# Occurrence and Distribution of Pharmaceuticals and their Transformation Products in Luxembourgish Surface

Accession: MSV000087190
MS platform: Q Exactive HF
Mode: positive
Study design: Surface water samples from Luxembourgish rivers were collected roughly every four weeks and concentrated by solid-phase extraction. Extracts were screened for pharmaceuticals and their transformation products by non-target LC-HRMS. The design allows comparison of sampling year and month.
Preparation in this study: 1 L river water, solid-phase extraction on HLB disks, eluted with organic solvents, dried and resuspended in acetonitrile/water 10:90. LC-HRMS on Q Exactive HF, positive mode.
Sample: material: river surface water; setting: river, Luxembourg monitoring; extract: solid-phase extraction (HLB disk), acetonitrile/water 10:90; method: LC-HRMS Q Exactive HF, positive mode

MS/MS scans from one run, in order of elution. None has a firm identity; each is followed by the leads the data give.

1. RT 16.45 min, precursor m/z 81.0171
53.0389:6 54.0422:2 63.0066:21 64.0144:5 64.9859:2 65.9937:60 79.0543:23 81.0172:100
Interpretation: Losses from the precursor: H2O to 63.0066. No formula scored well. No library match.

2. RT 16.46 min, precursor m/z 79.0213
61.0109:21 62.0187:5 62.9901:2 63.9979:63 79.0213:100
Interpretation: Best structure, with high confidence: Dimethyl sulfoxide, C[S+](C)[O-] (C2H6OS, [M+H]+).
Assigned peaks: 61.0109 = C2H5S+ (H2O lost); 79.0213 = precursor
Structure candidates for C2H6OS [M+H]+, most likely first: 90% Dimethyl sulfoxide, C[S+](C)[O-]; 10% something else

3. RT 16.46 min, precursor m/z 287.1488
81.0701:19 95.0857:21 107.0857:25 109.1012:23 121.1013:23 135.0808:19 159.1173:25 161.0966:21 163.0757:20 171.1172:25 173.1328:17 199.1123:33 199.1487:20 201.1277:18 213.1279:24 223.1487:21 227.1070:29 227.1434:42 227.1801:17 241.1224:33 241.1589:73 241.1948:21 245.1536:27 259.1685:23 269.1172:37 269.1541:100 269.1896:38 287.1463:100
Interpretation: Best ion formula, uncertain: C14H23O6+. The call may need more than this one scan.

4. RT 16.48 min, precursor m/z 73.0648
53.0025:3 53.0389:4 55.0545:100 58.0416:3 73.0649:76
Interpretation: Likely formula C4H8O ([M+H]+, ion C4H9O+).
Assigned peaks: 55.0545 = C4H7+ (H2O lost); 73.0649 = precursor
Structure candidates for C4H8O [M+H]+, most likely first: 47% Butanone, CCC(C)=O; 11% 2-methylpropanal, CC(C)C=O; 42% something else

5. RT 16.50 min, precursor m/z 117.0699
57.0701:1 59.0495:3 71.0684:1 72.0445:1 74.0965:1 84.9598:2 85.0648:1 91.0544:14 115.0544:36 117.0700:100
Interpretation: The ion is C9H9+.

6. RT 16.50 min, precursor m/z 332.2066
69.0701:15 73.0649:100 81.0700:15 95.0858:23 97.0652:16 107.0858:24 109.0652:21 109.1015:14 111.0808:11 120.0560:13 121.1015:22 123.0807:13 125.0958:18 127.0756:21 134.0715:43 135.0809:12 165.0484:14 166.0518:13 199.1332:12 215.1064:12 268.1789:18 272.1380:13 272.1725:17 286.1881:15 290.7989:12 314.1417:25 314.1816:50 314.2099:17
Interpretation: [M+NH4]+ of C16H26O6; best candidate, uncertain: 2-[2-[2-[2-(2-phenoxyethoxy)ethoxy]ethoxy]ethoxy]ethanol, OCCOCCOCCOCCOCCOc1ccccc1. This scan alone may not settle the call.
Assigned peaks: 69.0701 = C5H9+; 73.0649 = C4H9O+; 81.0700 = C6H9+; 95.0858 = C7H11+; 97.0652 = C6H9O+; 107.0858 = C8H11+; 109.0652 = C7H9O+; 109.1015 = C8H13+; 111.0808 = C7H11O+; 121.1015 = C9H13+; 123.0807 = C8H11O+; 125.0958 = C8H13O+; 127.0756 = C7H11O2+; 135.0809 = C9H11O+; 199.1332 = C11H19O3+; 215.1064 = C14H15O2+
Structure candidates for C16H26O6 [M+NH4]+, most likely first: 69% 2-[2-[2-[2-(2-phenoxyethoxy)ethoxy]ethoxy]ethoxy]ethanol, OCCOCCOCCOCCOCCOc1ccccc1; 31% something else

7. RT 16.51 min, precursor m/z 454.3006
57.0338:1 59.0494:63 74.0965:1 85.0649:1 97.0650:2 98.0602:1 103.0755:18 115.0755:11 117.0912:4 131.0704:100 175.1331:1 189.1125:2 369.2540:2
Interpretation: Best ion formula, uncertain: C21H44NO9+.
Assigned peaks: 59.0494 = C3H7O+; 103.0755 = C5H11O2+; 115.0755 = C6H11O2+; 131.0704 = C6H11O3+

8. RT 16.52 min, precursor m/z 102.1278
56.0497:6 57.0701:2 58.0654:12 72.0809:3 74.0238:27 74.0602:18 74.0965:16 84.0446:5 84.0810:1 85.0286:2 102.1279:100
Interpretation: Likely formula C6H15N ([M+H]+, ion C6H16N+).

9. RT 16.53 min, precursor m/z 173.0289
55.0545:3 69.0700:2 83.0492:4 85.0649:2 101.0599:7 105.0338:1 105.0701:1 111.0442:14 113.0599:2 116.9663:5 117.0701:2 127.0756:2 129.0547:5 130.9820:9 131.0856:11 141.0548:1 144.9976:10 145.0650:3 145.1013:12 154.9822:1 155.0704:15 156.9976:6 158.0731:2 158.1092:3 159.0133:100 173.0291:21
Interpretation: No formula scored well. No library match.

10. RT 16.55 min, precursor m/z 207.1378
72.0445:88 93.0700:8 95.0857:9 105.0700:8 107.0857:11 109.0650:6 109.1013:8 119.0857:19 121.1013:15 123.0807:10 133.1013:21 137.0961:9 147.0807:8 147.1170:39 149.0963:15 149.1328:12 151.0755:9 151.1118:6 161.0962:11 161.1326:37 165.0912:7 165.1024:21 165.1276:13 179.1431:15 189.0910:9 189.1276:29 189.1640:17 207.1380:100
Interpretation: The ion is C13H19O2+.
Assigned peaks: 93.0700 = C7H9+; 95.0857 = C7H11+; 105.0700 = C8H9+; 107.0857 = C8H11+; 109.0650 = C7H9O+ (C6H10O lost); 109.1013 = C8H13+ (C5H6O2 lost); 119.0857 = C9H11+ (C4H8O2 lost); 121.1013 = C9H13+ (C4H6O2 lost); 123.0807 = C8H11O+ (C5H8O lost); 133.1013 = C10H13+ (C3H6O2 lost); 137.0961 = C9H13O+ (C4H6O lost); 147.0807 = C10H11O+ (C3H8O lost); 147.1170 = C11H15+ (C2H4O2 lost); 149.0963 = C10H13O+ (C3H6O lost); 149.1328 = C11H17+ (C2H2O2 lost); 151.0755 = C9H11O2+ (C4H8 lost); 151.1118 = C10H15O+ (C3H4O lost); 161.0962 = C11H13O+ (C2H6O lost); 161.1326 = C12H17+ (CH2O2 lost); 165.0912 = C10H13O2+ (C3H6 lost); 165.1276 = C11H17O+ (C2H2O lost); 179.1431 = C12H19O+ (CO lost); 189.1276 = C13H17O+ (H2O lost); 207.1380 = precursor

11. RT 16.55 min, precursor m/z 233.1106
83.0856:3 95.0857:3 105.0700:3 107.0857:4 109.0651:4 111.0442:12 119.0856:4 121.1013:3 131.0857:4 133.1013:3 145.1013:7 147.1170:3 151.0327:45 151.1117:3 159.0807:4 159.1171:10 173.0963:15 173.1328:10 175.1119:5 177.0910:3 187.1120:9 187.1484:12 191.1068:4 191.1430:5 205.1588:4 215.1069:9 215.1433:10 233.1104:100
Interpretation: Best ion formula, uncertain: C13H17N2S+. This scan alone may not settle the call.

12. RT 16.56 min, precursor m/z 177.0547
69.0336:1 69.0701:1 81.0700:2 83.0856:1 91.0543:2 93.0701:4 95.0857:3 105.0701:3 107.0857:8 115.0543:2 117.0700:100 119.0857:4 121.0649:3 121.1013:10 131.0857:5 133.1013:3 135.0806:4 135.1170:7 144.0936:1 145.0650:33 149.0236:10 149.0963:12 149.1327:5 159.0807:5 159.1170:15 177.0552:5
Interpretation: Best ion formula, uncertain: C10H9O3+.
Assigned peaks: 149.0236 = C8H5O3+ (C2H4 lost); 177.0552 = precursor

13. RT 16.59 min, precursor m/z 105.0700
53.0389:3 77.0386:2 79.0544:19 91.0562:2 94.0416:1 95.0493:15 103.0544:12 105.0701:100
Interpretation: The ion is C8H9+.

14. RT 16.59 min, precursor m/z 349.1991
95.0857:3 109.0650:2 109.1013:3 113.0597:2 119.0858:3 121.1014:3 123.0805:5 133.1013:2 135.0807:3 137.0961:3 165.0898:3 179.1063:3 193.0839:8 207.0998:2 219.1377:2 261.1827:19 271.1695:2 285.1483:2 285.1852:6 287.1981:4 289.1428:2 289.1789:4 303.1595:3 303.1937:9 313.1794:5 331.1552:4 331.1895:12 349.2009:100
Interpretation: Best ion formula, uncertain: C18H30NaO5+.
Assigned peaks: 95.0857 = C7H11+; 109.0650 = C7H9O+; 109.1013 = C8H13+; 113.0597 = C6H9O2+; 119.0858 = C9H11+; 121.1014 = C9H13+; 123.0805 = C8H11O+; 133.1013 = C10H13+; 135.0807 = C9H11O+; 137.0961 = C9H13O+; 179.1063 = C11H15O2+; 193.0839 = C9H14NaO3+; 207.0998 = C10H16NaO3+; 219.1377 = C14H19O2+; 261.1827 = C15H26NaO2+ (C3H4O3 lost); 271.1695 = C18H23O2+ (H7NaO3 lost); 287.1981 = C17H28NaO2+ (CH2O3 lost); 289.1428 = C15H22NaO4+ (C3H8O lost); 289.1789 = C16H26NaO3+ (C2H4O2 lost); 303.1937 = C17H28NaO3+ (CH2O2 lost); 331.1895 = C18H28NaO4+ (H2O lost); 349.2009 = precursor

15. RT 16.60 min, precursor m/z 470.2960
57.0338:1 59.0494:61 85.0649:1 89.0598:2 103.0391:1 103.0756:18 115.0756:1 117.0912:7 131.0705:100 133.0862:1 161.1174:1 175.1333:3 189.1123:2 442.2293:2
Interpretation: Likely formula C21H40O10 ([M+NH4]+, ion C21H44NO10+).
Assigned peaks: 59.0494 = C3H7O+; 103.0756 = C5H11O2+; 117.0912 = C6H13O2+; 131.0705 = C6H11O3+

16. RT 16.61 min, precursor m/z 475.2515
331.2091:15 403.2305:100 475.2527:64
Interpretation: Likely formula C21H40O10 ([M+Na]+, ion C21H40NaO10+).
Assigned peaks: 331.2091 = C15H32NaO6+; 403.2305 = C18H36NaO8+ (C3H4O2 lost); 475.2527 = precursor

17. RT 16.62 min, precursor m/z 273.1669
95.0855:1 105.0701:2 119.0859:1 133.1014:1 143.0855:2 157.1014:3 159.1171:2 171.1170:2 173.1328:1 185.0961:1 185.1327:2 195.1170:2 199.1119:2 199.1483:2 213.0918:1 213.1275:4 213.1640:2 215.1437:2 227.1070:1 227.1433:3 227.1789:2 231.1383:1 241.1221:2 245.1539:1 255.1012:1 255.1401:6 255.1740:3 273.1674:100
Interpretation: Small ions: 173.1328 C13H17+, 171.1170 C13H15+, 159.1171 C12H15+, 157.1014 C12H13+, 143.0855 C11H11+, 133.1014 C10H13+, 119.0859 C9H11+, 105.0701 C8H9+, 95.0855 C7H11+. No formula scored well. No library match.

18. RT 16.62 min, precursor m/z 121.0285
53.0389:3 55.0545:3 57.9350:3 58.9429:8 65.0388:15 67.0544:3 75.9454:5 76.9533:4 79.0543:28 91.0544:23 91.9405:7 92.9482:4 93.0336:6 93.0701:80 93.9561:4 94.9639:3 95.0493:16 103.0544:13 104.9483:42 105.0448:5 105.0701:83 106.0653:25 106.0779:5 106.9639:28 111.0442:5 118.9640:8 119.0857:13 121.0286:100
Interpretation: Best ion formula, uncertain: C7H5O2+.

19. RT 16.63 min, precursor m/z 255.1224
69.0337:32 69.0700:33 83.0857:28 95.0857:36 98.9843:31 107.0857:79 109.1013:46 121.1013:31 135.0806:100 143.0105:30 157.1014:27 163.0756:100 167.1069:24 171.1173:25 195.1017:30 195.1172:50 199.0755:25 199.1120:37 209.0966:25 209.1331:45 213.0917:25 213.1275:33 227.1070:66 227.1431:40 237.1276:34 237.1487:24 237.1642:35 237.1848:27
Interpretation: Best ion formula, uncertain: C13H19O5+. This scan alone may not settle the call.
Assigned peaks: 69.0337 = C4H5O+; 69.0700 = C5H9+; 83.0857 = C6H11+; 95.0857 = C7H11+; 107.0857 = C8H11+; 109.1013 = C8H13+; 121.1013 = C9H13+; 135.0806 = C9H11O+; 157.1014 = C12H13+ (CH6O5 lost); 163.0756 = C10H11O2+ (C3H8O3 lost); 167.1069 = C10H15O2+ (C3H4O3 lost); 195.1017 = C11H15O3+ (C2H4O2 lost)
